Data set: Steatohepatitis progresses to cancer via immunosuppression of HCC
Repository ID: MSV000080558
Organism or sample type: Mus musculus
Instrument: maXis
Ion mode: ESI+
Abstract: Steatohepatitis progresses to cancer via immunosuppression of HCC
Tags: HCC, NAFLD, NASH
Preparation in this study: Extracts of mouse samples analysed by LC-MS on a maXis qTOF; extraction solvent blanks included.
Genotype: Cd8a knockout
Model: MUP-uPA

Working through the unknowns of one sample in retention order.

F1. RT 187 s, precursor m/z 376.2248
86.096	165	C5H12N+
120.081	671	C8H10N+
132.104	124	C6H14NO2+
172.114	167	C12H14N+
205.099	174	C11H13N2O2+
213.159	126	C11H21N2O2+
216.109	133
216.130	137
217.142	144
226.092	135
228.124	144	C11H18NO4+
229.156	551	C11H21N2O3+
233.165	139	C14H21N2O+
245.128	133	C14H17N2O2+
263.144	146
293.207	184
326.126	206
376.224	999	C20H30N3O4+ precursor
Call: Likely formula C20H29N3O4 ([M+H]+, ion C20H30N3O4+). A better scan would help confirm this.
Possible structures for C20H29N3O4 [M+H]+ (probability): Phe-Pro-Ile, CCC(C)C(NC(=O)C1CCCN1C(=O)C(N)Cc1ccccc1)C(=O)O, p=0.17 | Leu-Phe-Pro, CC(C)CC(N)C(=O)NC(Cc1ccccc1)C(=O)N1CCCC1C(=O)O, p=0.04 | Ile-Phe-Pro, CCC(C)C(N)C(=O)NC(Cc1ccccc1)C(=O)N1CCCC1C(=O)O, p=0.03 | not listed, p=0.76

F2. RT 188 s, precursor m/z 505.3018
86.095	86	C5H12N+
110.073	39
119.050	52	C8H7O+
120.083	53	C8H10N+
129.098	38
136.079	164
145.060	34
159.094	57	C10H11N2+
215.144	85	C15H19O+
229.156	999	C11H21N2O3+
230.157	62
249.163	45
277.157	65
293.214	66	C18H29O3+
392.219	48	C20H30N3O5+
503.245	53
503.302	54
505.300	210	C26H41N4O6+ precursor
Call: Tentatively CCC(C)C(NC(=O)C1CCCN1C(=O)C(NC(=O)C(N)Cc1ccc(O)cc1)C(C)CC)C(=O)O or a related isomer (C26H40N4O6, [M+H]+). A better scan would help confirm this.
Possible structures for C26H40N4O6 [M+H]+ (probability): CCC(C)C(NC(=O)C1CCCN1C(=O)C(NC(=O)C(N)Cc1ccc(O)cc1)C(C)CC)C(=O)O, p=0.34 | CCC(C)C(NC(=O)C1CCCN1C(=O)C(CC(C)C)NC(=O)C(N)Cc1ccc(O)cc1)C(=O)O (in silico), p=0.03 | not listed, p=0.63

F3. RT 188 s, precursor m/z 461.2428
86.096	298	C5H12N+
116.074	106
120.085	155	C5H14NS+
136.078	149	C8H10NO+
157.100	230	C7H13N2O2+
197.133	138	C15H17+
201.120	129
215.138	117	C10H19N2O3+
216.151	108	C13H18N3+
229.156	999	C11H21N2O3+
230.157	158
233.093	120	C12H13N2O3+
243.135	192	C11H19N2O4+
263.143	119
441.263	110
458.266	122
459.266	397
461.249	592	C20H37N4O6S+ precursor
Call: Likely formula C20H36N4O6S ([M+H]+, ion C20H37N4O6S+). A better scan would help confirm this.

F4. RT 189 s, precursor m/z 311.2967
81.069	110	C6H9+
95.086	191	C7H11+
97.102	142	C7H13+
109.101	123	C8H13+
111.081	99	C7H11O+
111.118	223	C8H15+
121.102	153	C9H13+
123.115	100
125.133	165	C9H17+
135.118	177	C10H15+
139.113	92	C9H15O+
149.136	114
247.244	388	C18H31+ (loss of C2H8O2)
248.248	153
263.241	189	C18H31O+ (loss of C2H8O)
265.255	728	C18H33O+ (loss of C2H6O)
266.258	168
311.298	999	C20H39O2+ precursor
Call: Probably FA 18:1 ethyl ester, C20H38O2, as [M+H]+.

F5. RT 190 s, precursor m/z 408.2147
86.096	510	C5H12N+
116.072	296	C5H10NO2+
120.081	999	C8H10N+
128.107	227	C7H14NO+
136.076	364	C8H10NO+
202.088	380	C12H12NO2+
213.131	169	C15H17O+
245.189	191
249.120	167
249.162	193
277.123	459	C19H17O2+
277.162	232
287.198	446	C14H27N2O4+
325.151	300
325.201	156	C18H29O5+ (loss of C2HN3O)
326.159	227	C16H24NO6+ (loss of C4H6N2)
406.238	290
408.219	551	C20H30N3O6+ precursor
Call: Best ion formula, uncertain: C20H30N3O6+. A better scan would help confirm this.
Possible structures for C20H29N3O6 [M+H]+ (probability): Phe-Glu-Ile, CCC(C)C(NC(=O)C(CCC(=O)O)NC(=O)C(N)Cc1ccccc1)C(=O)O, p=0.09 | Glu-Phe-Ile, CCC(C)C(NC(=O)C(Cc1ccccc1)NC(=O)C(N)CCC(=O)O)C(=O)O, p=0.03 | Glu-Phe-Leu, CC(C)CC(NC(=O)C(Cc1ccccc1)NC(=O)C(N)CCC(=O)O)C(=O)O, p=0.03 | not listed, p=0.85

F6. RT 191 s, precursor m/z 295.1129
83.086	112	C6H11+
85.007	163
87.043	131	C4H7O2+
99.048	122
102.039	207	C4H8NS+
105.060	139
120.079	229
123.119	136	C9H15+
161.049	150
166.090	201
173.083	264
182.118	152	C10H16NO2+
202.109	122
229.178	133
248.109	133
249.106	142	C13H17N2OS+ (loss of CH2O2)
279.124	120
295.113	999	C14H19N2O3S+ precursor
Call: Best ion formula, uncertain: C14H19N2O3S+. A better scan would help confirm this.

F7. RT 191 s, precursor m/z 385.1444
86.097	42	C5H12N+
98.059	83	C5H8NO+
116.072	114	C5H10NO2+
120.082	62	C8H10N+
124.076	61	C7H10NO+
126.057	43	C6H8NO2+
180.104	999
181.107	120
191.116	48
213.123	46	C10H17N2O3+
244.170	53	C16H22NO+
245.133	108	C11H21N2O2S+
273.130	133	C12H21N2O3S+
303.174	796	C17H23N2O3+ (loss of H2O3S)
304.176	125
305.182	67
383.169	44
383.195	52
Call: Best ion formula, uncertain: C17H25N2O6S+. A better scan would help confirm this.

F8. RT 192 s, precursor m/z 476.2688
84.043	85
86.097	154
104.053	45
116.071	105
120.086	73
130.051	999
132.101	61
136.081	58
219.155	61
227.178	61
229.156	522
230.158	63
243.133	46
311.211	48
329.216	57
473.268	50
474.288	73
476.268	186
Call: By mass alone: 116.071 C5H10NO2+, 86.097 C5H12N+. Formula: undetermined. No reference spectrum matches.

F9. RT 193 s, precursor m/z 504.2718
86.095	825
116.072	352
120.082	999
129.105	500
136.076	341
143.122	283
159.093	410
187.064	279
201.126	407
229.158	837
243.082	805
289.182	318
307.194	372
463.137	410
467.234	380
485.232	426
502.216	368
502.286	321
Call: By mass alone: 129.105 C6H13N2O+, 116.072 C5H10NO2+. Formula: undetermined. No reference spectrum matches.

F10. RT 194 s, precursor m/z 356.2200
84.079	134
86.097	404	C5H12N+
104.054	173
116.072	999	C5H10NO2+
117.074	165
120.081	160	C8H10N+
134.098	658	C9H12N+
135.101	128
143.100	115
185.170	96
199.182	282	C11H23N2O+
213.157	107
216.123	181	C10H18NO4+
227.176	491	C12H23N2O2+
241.157	234	C12H21N2O3+
245.188	187	C12H25N2O3+
250.162	245
354.206	466
Call: Best ion formula, uncertain: C17H30N3O5+.

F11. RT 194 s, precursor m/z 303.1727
86.096	255	C5H12N+
104.053	76
124.078	180	C7H10NO+
130.942	70
132.103	132	C6H14NO2+
137.097	88	C9H13O+
180.104	999	C10H14NO2+
181.107	112
184.112	72	C13H14N+
211.086	74
219.180	68
233.157	86	C15H21O2+ (loss of C2H2N2O)
257.250	152
266.140	88
274.173	80
285.284	74
289.846	68
303.168	271
Call: Likely formula C17H22N2O3 ([M+H]+, ion C17H23N2O3+). A better scan would help confirm this.

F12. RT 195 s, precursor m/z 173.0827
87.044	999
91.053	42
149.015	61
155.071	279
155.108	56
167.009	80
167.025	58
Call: Possibly a dimer of the ion at 87.044. Ranked ion formulas (unconfirmed): C8H13O4+, score 0.82. If right, neutral C8H12O4, [M+H]+. Assuming C8H13O4+: assigned ions: 155.071 C8H11O3+, 91.053 C7H7+, 87.044 C4H7O2+. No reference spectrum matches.

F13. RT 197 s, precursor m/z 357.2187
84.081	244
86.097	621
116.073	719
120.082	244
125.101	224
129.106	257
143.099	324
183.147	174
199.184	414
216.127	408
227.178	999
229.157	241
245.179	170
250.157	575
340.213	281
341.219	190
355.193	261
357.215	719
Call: By mass alone: 116.073 C5H10NO2+, 86.097 C5H12N+, 84.081 C5H10N+. Ranked ion formulas (unconfirmed): C21H29N2O3+, score 0.22. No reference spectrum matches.

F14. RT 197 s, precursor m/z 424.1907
86.097	157	C5H12N+
116.068	137
120.080	55
150.060	105
169.092	58
180.104	915	C10H14NO2+
181.112	89
271.168	69
303.173	999
304.177	167
309.213	76
310.180	62
331.205	55	C19H27N2O3+ (loss of C2NNaO2)
344.701	58
371.181	65
422.224	120
422.290	59
424.192	222
Call: Best ion formula, uncertain: C21H27N3NaO5+. Another ion of the same compound would help confirm this.

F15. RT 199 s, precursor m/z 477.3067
86.097	873	C5H12N+
116.072	127	C5H10NO2+
120.081	160
127.089	145	C6H11N2O+
155.080	120
199.183	635	C11H23N2O+
218.154	149
227.177	999
228.183	150
284.125	655
285.128	193
307.682	155
340.261	350
364.226	295
364.727	139
397.215	155
475.289	187
477.309	847	C23H42N4NaO5+ precursor
Call: Likely formula C23H42N4O5 ([M+Na]+, ion C23H42N4NaO5+). Class: Polypeptides. Another ion of the same compound would help confirm this.
